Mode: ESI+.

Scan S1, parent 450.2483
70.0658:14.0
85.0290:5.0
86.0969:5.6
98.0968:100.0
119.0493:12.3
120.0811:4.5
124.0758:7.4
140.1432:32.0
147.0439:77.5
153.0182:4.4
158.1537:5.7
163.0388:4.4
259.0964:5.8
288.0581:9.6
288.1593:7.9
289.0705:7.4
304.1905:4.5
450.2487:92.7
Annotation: Likely formula C24H35NO7 ([M+H]+, ion C24H36NO7+). Confidence 0.88. Energy setting: 27.5.

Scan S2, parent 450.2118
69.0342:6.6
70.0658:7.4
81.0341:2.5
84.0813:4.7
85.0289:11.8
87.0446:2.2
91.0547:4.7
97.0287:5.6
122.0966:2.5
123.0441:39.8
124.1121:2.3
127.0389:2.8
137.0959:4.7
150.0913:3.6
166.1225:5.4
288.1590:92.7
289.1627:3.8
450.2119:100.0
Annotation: Losses from the precursor: C6H10O5 to 288.1590. Likely formula C23H31NO8 ([M+H]+, ion C23H32NO8+). Confidence 0.82. Energy setting: 27.5.

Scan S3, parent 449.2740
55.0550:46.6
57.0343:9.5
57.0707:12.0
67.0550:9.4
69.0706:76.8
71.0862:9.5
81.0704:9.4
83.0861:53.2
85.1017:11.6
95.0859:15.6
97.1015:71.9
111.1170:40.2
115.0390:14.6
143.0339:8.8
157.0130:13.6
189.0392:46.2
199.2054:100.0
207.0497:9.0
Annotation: Small ions: 115.0390 C5H7O3+, 111.1170 C8H15+, 97.1015 C7H13+, 95.0859 C7H11+, 85.1017 C6H13+, 83.0861 C6H11+, 71.0862 C5H11+, 69.0706 C5H9+. Ranked ion formulas (unconfirmed): C22H41O9+, score 0.67. The first would be C22H40O9 as [M+H]+. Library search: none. Energy setting: 27.5.

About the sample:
Organism listed for the study: Coriandrum sativum
Instrument: Q Exactive
Study: Reference metabolome of Coriandrum sativum, several tissues, redundant spectra removed
